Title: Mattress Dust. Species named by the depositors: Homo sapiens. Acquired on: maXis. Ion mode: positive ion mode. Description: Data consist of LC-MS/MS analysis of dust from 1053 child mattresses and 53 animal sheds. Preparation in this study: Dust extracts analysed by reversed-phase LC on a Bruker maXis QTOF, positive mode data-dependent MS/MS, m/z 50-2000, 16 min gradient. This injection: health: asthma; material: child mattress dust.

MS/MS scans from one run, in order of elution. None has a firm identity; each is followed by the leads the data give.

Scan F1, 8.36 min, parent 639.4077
133.084: 20; 243.121: 18; 247.206: 21 [C17H27O+]; 553.298: 18 [C27H46NaO10+]; 639.407: 999 [C33H60NaO10+ precursor]
Assignment: [M+Na]+ of C33H60O10; probably Nonoxynol-9, CCCCCCCCCc1ccc(OCCOCCOCCOCCOCCOCCOCCOCCOCCO)cc1 or a near isomer. A better scan would help confirm this.
Possible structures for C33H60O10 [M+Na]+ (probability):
- Nonoxynol-9, CCCCCCCCCc1ccc(OCCOCCOCCOCCOCCOCCOCCOCCOCCO)cc1 0.36
- CCCCCCCCCc1ccccc1OCCOCCOCCOCCOCCOCCOCCOCCOCCO 0.04
- not listed 0.60

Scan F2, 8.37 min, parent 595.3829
509.274: 27 [C27H41O9+]; 510.277: 29; 595.382: 999 [C33H55O9+ precursor]
Assignment: Composition C33H55O9+; not identified further. A better scan would help confirm this.

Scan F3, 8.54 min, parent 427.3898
324.326: 999 [C21H42NO+]; 325.329: 210
Assignment: [M+H]+ of C25H50N2O3; a weak lead is carboxymethyl-dimethyl-[3-(octadecanoylamino)propyl]azanium, CCCCCCCCCCCCCCCCCC(=O)NCCC[N+](C)(C)CC(=O)[O-] or something close to it.
Possible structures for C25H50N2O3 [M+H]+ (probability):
- carboxymethyl-dimethyl-[3-(octadecanoylamino)propyl]azanium, CCCCCCCCCCCCCCCCCC(=O)NCCC[N+](C)(C)CC(=O)[O-] 0.69
- CC(C)CCCCCCCCCCCCCCC(=O)NCCC[N+](C)(C)CC(=O)[O-] 0.06
- not listed 0.25

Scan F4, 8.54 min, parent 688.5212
117.091: 126 [C6H13O2+]; 131.070: 66 [C6H11O3+]; 133.086: 999 [C6H13O3+]; 134.089: 107; 161.117: 48 [C8H17O3+]; 169.195: 263 [C12H25+]; 175.096: 49 [C8H15O4+]; 177.112: 910; 178.114: 80; 213.220: 168 [C14H29O+]; 221.139: 167 [C10H21O5+]; 222.144: 54; 257.246: 350 [C16H33O2+]; 258.252: 48; 265.162: 50 [C12H25O6+]; 301.272: 260 [C18H37O3+]; 309.191: 75 [C14H29O7+]; 503.305: 83 [C22H47O12+]; 504.310: 44; 671.492: 242 [C34H71O12+]; 672.490: 107 [C33H70NO12+]; 688.518: 393 [C34H74NO12+ precursor]
Assignment: [M+NH4]+ of C34H70O12; a weak lead is CCCCCCCCCCCCOCCOCCOCCOCCOCCOCCOCCOCCOCCOCCOCCO or something close to it. Likely class: Organooxygen compounds.
Possible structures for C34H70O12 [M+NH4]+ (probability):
- CCCCCCCCCCCCOCCOCCOCCOCCOCCOCCOCCOCCOCCOCCOCCO 0.61
- not listed 0.39

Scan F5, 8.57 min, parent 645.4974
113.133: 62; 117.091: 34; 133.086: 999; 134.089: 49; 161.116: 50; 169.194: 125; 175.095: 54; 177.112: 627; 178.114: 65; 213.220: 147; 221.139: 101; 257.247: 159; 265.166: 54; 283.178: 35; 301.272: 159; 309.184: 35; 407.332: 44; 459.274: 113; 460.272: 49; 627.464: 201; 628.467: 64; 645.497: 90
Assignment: By mass alone: 169.194 C12H25+, 113.133 C8H17+.

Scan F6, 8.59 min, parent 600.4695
89.059: 53 [C4H9O2+]; 117.092: 79 [C6H13O2+]; 133.086: 999 [C6H13O3+]; 134.089: 68; 169.194: 341 [C12H25+]; 170.199: 54; 177.112: 748; 178.114: 56; 213.220: 171 [C14H29O+]; 221.138: 183 [C10H21O5+]; 239.152: 54; 257.246: 248 [C16H33O2+]; 265.162: 66 [C12H25O6+]; 283.173: 53 [C12H27O7+]; 301.273: 99 [C18H37O3+]; 302.276: 86; 353.215: 69; 371.229: 56 [C16H35O9+]; 415.254: 151 [C18H39O10+]; 583.442: 198 [C30H63O10+]; 584.442: 121 [C29H62NO10+]; 600.466: 146 [C30H66NO10+ precursor]
Assignment: [M+NH4]+ of C30H62O10; a weak lead is Polidocanol, CCCCCCCCCCCCOCCOCCOCCOCCOCCOCCOCCOCCOCCO or something close to it. Likely class: Organooxygen compounds.
Possible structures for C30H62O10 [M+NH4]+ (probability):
- Polidocanol, CCCCCCCCCCCCOCCOCCOCCOCCOCCOCCOCCOCCOCCO 0.58
- not listed 0.42

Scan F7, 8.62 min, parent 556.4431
117.091: 90 [C6H13O2+]; 127.147: 46 [C9H19+]; 133.086: 999 [C6H13O3+]; 134.089: 106; 169.195: 162 [C12H25+]; 175.097: 43 [C8H15O4+]; 177.112: 643; 178.115: 113; 213.222: 135 [C14H29O+]; 221.138: 99 [C10H21O5+]; 257.246: 268 [C16H33O2+]; 258.253: 101; 283.174: 94 [C12H27O7+]; 301.272: 89 [C18H37O3+]; 309.195: 58; 327.201: 128 [C14H31O8+]; 371.227: 136 [C16H35O9+]; 372.227: 53; 451.365: 54 [C24H51O7+]; 539.413: 269 [C28H59O9+]; 540.415: 82; 556.441: 84 [C28H62NO9+ precursor]
Assignment: [M+NH4]+ of C28H58O9; a weak lead is Octaethylene glycol monododecyl ether, CCCCCCCCCCCCOCCOCCOCCOCCOCCOCCOCCOCCO or something close to it. Likely class: Organooxygen compounds.
Possible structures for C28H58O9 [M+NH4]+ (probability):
- Octaethylene glycol monododecyl ether, CCCCCCCCCCCCOCCOCCOCCOCCOCCOCCOCCOCCO 0.60
- not listed 0.40

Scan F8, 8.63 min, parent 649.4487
133.086: 18 [C6H13O3+]; 177.112: 17; 561.399: 22; 649.448: 999 [C32H66NaO11+ precursor]
Assignment: [M+Na]+ of C32H66O11; a weak lead is CCCCCCCCCCCCOCCOCCOCCOCCOCCOCCOCCOCCOCCOCCO or something close to it.
Possible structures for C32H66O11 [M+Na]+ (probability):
- CCCCCCCCCCCCOCCOCCOCCOCCOCCOCCOCCOCCOCCOCCO 0.69
- not listed 0.31

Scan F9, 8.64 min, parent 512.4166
117.092: 61 [C6H13O2+]; 133.086: 999 [C6H13O3+]; 134.089: 86; 135.101: 46 [C6H15O3+]; 169.194: 266 [C12H25+]; 175.096: 44 [C8H15O4+]; 177.112: 694; 178.114: 72; 195.124: 72 [C8H19O5+]; 213.221: 241 [C14H29O+]; 214.219: 68; 221.137: 115 [C10H21O5+]; 239.147: 116 [C10H23O6+]; 257.245: 227 [C16H33O2+]; 283.174: 142 [C12H27O7+]; 284.181: 53; 301.273: 122; 327.202: 319 [C14H31O8+]; 328.206: 76; 451.360: 54 [C24H51O7+]; 495.386: 305 [C26H55O8+]; 496.391: 84
Assignment: [M+NH4]+ of C26H54O8; a weak lead is Dodecylheptaglycol, CCCCCCCCCCCCOCCOCCOCCOCCOCCOCCOCCO or something close to it. Likely class: Organooxygen compounds.
Possible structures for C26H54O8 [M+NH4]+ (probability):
- Dodecylheptaglycol, CCCCCCCCCCCCOCCOCCOCCOCCOCCOCCOCCO 0.64
- not listed 0.36

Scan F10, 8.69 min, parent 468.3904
89.058: 58; 113.133: 88 [C8H17+]; 117.089: 83; 133.086: 999; 134.091: 81; 151.096: 114 [C6H15O4+]; 169.194: 201 [C12H25+]; 177.112: 658; 179.118: 53; 194.080: 100; 195.123: 104 [C8H19O5+]; 213.221: 179 [C14H29O+]; 239.150: 66 [C10H23O6+]; 257.248: 323 [C16H33O2+]; 265.165: 54; 283.174: 501 [C12H27O7+]; 284.176: 136; 301.270: 70; 363.314: 51; 407.335: 55 [C22H47O6+]; 451.361: 344 [C24H51O7+]; 452.365: 54
Assignment: [M+NH4]+ of C24H50O7; a weak lead is Hexaethylene glycol monododecyl ether, CCCCCCCCCCCCOCCOCCOCCOCCOCCOCCO or something close to it. Likely class: Organooxygen compounds.
Possible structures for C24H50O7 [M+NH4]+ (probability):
- Hexaethylene glycol monododecyl ether, CCCCCCCCCCCCOCCOCCOCCOCCOCCOCCO 0.53
- not listed 0.47

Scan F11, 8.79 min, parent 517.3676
133.085: 65 [C6H13O3+]; 144.081: 30; 162.988: 62; 289.162: 40 [C12H26NaO6+]; 333.187: 39 [C14H30NaO7+]; 375.218: 30; 377.218: 28 [C16H34NaO8+]; 517.368: 999 [C26H54NaO8+ precursor]
Assignment: [M+Na]+ of C26H54O8; a weak lead is Dodecylheptaglycol, CCCCCCCCCCCCOCCOCCOCCOCCOCCOCCOCCO or something close to it. This ion alone may not settle the call.

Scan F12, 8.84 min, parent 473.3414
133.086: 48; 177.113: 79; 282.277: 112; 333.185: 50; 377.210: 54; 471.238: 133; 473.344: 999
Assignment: Best ion formula, uncertain: C24H50NaO7+. This ion alone may not settle the call.

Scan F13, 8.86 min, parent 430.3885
311.294: 999 [C20H39O2+]; 312.297: 208; 430.388: 81 [C25H52NO4+ precursor]
Assignment: [M]+ of C25H52NO4; a weak lead is bis(2-hydroxyethyl)-methyl-(2-octadecanoyloxyethyl)azanium, CCCCCCCCCCCCCCCCCC(=O)OCC[N+](C)(CCO)CCO or something close to it.
Possible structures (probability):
- bis(2-hydroxyethyl)-methyl-(2-octadecanoyloxyethyl)azanium, CCCCCCCCCCCCCCCCCC(=O)OCC[N+](C)(CCO)CCO as [M]+ 0.62
- 2-(2-prop-2-enoxyethoxy)ethyl octadecanoate, C=CCOCCOCCOC(=O)CCCCCCCCCCCCCCCCC as [M+NH4]+ 0.04
- 2-[2-[2-(methylamino)ethoxy]ethoxy]ethyl octadecanoate, CCCCCCCCCCCCCCCCCC(=O)OCCOCCOCCNC as [M+H]+ 0.03
- not listed 0.31

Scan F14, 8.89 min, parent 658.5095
89.061: 85 [C4H9O2+]; 117.091: 45 [C6H13O2+]; 131.073: 59; 133.086: 999 [C6H13O3+]; 134.090: 65; 175.096: 36; 177.112: 508; 178.115: 86; 183.213: 36; 221.138: 183 [C10H21O5+]; 227.242: 51; 265.164: 69 [C12H25O6+]; 283.177: 70 [C12H27O7+]; 309.192: 72 [C14H29O7+]; 327.200: 67 [C14H31O8+]; 353.220: 43; 371.228: 51 [C16H35O9+]; 415.250: 93 [C18H39O10+]; 459.280: 719 [C20H43O11+]; 460.282: 151; 461.291: 45; 658.510: 160 [C33H72NO11+ precursor]
Assignment: Likely formula C33H68O11 ([M+NH4]+, ion C33H72NO11+). Likely class: Organooxygen compounds.
Possible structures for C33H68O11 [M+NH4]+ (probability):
- CCCCCCCCCCCC(C)OCCOCCOCCOCCOCCOCCOCCOCCOCCOCCO 0.13
- C13-Alcohol-10-ethoxylate, CCCCCCCCCCCCCOCCOCCOCCOCCOCCOCCOCCOCCOCCOCCO 0.11
- not listed 0.76

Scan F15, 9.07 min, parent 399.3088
311.295: 701 [C20H39O2+]; 312.298: 153; 399.308: 999 [C21H44NaO5+ precursor]
Assignment: [M+Na]+ of C21H44O5; a weak lead is 2-[2-[2-(2-tridecan-7-yloxyethoxy)ethoxy]ethoxy]ethanol, CCCCCCC(CCCCCC)OCCOCCOCCOCCO or something close to it. Likely class: Organooxygen compounds. This ion alone may not settle the call.

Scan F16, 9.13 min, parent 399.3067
311.293: 526 [C20H39O2+]; 312.296: 72; 399.306: 999 [C21H44NaO5+ precursor]
Assignment: [M+Na]+ of C21H44O5; a weak lead is 2-[2-[2-(2-tridecan-7-yloxyethoxy)ethoxy]ethoxy]ethanol, CCCCCCC(CCCCCC)OCCOCCOCCOCCO or something close to it. Likely class: Organooxygen compounds. This ion alone may not settle the call.

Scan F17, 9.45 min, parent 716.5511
117.093: 73 [C6H13O2+]; 127.148: 85 [C9H19+]; 131.067: 157; 133.086: 999 [C6H13O3+]; 134.088: 107; 155.178: 101 [C11H23+]; 156.185: 69; 161.115: 65; 175.096: 100 [C8H15O4+]; 177.112: 750; 197.226: 189 [C14H29+]; 221.138: 332 [C10H21O5+]; 241.250: 96 [C16H33O+]; 285.276: 225 [C18H37O2+]; 286.286: 78; 309.193: 105; 329.304: 65 [C20H41O3+]; 503.300: 90; 699.523: 374 [C36H75O12+]; 700.522: 97 [C35H74NO12+]; 701.541: 66; 716.548: 458 [C36H78NO12+ precursor]
Assignment: Likely formula C36H74O12 ([M+NH4]+, ion C36H78NO12+). Likely class: Organooxygen compounds.
Possible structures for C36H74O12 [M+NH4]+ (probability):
- CCCCCCCCCCCCCCOCCOCCOCCOCCOCCOCCOCCOCCOCCOCCOCCO 0.43
- not listed 0.57

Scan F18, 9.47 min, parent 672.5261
113.133: 65 [C8H17+]; 117.091: 76 [C6H13O2+]; 127.148: 60 [C9H19+]; 133.086: 999 [C6H13O3+]; 134.089: 75; 161.117: 72 [C8H17O3+]; 175.098: 85 [C8H15O4+]; 177.112: 846; 178.115: 68; 197.225: 281 [C14H29+]; 221.137: 289 [C10H21O5+]; 241.251: 129 [C16H33O+]; 265.164: 124 [C12H25O6+]; 285.277: 262 [C18H37O2+]; 286.281: 62; 309.193: 54; 329.305: 181 [C20H41O3+]; 415.248: 57; 459.278: 144 [C20H43O11+]; 655.498: 450 [C34H71O11+]; 656.498: 141; 672.526: 450 [C34H74NO11+ precursor]
Assignment: [M+NH4]+ of C34H70O11; a weak lead is CCCCCCCCCCCCCCOCCOCCOCCOCCOCCOCCOCCOCCOCCOCCO or something close to it. Likely class: Organooxygen compounds.
Possible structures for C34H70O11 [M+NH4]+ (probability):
- CCCCCCCCCCCCCCOCCOCCOCCOCCOCCOCCOCCOCCOCCOCCO 0.52
- not listed 0.48

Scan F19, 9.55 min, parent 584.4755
113.133: 41 [C8H17+]; 117.092: 52 [C6H13O2+]; 133.086: 999 [C6H13O3+]; 134.090: 52; 161.116: 42 [C8H17O3+]; 177.112: 694; 178.115: 74; 197.225: 165 [C14H29+]; 221.137: 126 [C10H21O5+]; 239.148: 43 [C10H23O6+]; 241.250: 105 [C16H33O+]; 265.165: 47 [C12H25O6+]; 283.174: 67 [C12H27O7+]; 285.279: 190 [C18H37O2+]; 286.282: 45; 327.202: 59 [C14H31O8+]; 329.305: 117; 371.228: 238 [C16H35O9+]; 372.233: 51; 567.448: 317 [C30H63O9+]; 568.449: 95; 584.474: 97 [C30H66NO9+ precursor]
Assignment: [M+NH4]+ of C30H62O9; a weak lead is CCCCCCCCCCCCCCOCCOCCOCCOCCOCCOCCOCCOCCO or something close to it. Likely class: Organooxygen compounds.
Possible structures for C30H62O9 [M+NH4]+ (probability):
- CCCCCCCCCCCCCCOCCOCCOCCOCCOCCOCCOCCOCCO 0.52
- not listed 0.48

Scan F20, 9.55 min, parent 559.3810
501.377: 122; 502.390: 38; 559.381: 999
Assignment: Best ion formula, uncertain: C28H56NaO9+.

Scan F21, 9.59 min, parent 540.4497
113.132: 43 [C8H17+]; 117.091: 44 [C6H13O2+]; 127.148: 41 [C9H19+]; 133.086: 999; 134.090: 78; 155.180: 51 [C11H23+]; 177.112: 647; 178.115: 82; 195.124: 55 [C8H19O5+]; 197.226: 155 [C14H29+]; 198.228: 46; 221.138: 126; 239.148: 87 [C10H23O6+]; 241.253: 106 [C16H33O+]; 283.176: 147 [C12H27O7+]; 285.278: 227 [C18H37O2+]; 327.200: 339 [C14H31O8+]; 328.204: 47; 329.304: 126; 435.369: 45 [C24H51O6+]; 523.418: 356 [C28H59O8+]; 524.423: 99
Assignment: Likely formula C28H58O8 ([M+NH4]+, ion C28H62NO8+). Likely class: Organooxygen compounds. A better scan would help confirm this.
Possible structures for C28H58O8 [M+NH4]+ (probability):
- CCCCCCCCCCCCCCOCCOCCOCCOCCOCCOCCOCCO 0.36
- not listed 0.64

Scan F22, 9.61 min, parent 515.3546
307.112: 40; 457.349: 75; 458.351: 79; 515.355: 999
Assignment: Composition C26H52NaO8+; not identified further. A better scan would help confirm this.
